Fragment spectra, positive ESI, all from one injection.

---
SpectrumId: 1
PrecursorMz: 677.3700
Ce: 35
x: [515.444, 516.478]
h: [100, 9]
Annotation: Ranked ion formulas (unconfirmed): C35H60NaO7P2+ 0.45. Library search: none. Eluted at 4861 s.

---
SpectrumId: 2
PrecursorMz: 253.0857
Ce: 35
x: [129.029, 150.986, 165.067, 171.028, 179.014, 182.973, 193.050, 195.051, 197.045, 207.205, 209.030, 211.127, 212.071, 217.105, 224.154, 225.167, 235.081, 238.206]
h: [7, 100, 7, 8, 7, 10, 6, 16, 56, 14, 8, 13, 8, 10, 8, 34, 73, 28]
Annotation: Ion formula probably C16H13O3+. Much of the strong signal is not assigned to this ion. Eluted at 5097 s.

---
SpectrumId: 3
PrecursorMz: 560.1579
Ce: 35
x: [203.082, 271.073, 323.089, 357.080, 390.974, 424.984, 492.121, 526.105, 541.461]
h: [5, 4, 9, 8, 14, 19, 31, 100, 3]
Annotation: Reads as multiply charged ion. Another ion of the same compound would help confirm this. Confidence 0.90. The spectrum may be mixed. Eluted at 5233 s.

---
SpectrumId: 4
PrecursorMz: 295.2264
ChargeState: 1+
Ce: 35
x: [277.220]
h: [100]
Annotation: Ion formula probably C18H31O3+. Eluted at 5467 s.

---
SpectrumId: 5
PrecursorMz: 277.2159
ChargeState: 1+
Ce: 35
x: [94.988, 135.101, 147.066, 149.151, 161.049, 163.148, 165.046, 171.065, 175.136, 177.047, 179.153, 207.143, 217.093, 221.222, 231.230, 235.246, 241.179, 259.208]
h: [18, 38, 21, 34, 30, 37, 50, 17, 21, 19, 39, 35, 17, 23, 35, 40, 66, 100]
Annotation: Ion formula probably C18H29O2+. Much of the strong signal is not assigned to this ion. Eluted at 5476 s.

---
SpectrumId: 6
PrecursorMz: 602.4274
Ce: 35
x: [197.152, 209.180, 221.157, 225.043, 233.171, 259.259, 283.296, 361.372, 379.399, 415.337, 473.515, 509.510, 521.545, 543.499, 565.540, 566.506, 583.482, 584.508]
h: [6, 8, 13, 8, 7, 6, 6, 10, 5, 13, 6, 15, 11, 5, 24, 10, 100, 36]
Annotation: Ion formula probably C40H57O4+. What was isolated is the M+1 isotope of that ion. Eluted at 5507 s.

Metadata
Listed for the study as a whole: Petroselinum crispum, blank sample
Instrument: LTQ-FT (Thermo Fisher Scientific)
This injection: tissue: shoot; treatment: cultivation shelf grown; organism: Petroselinum crispum
Title: LC-MS analysis of parsley
Repository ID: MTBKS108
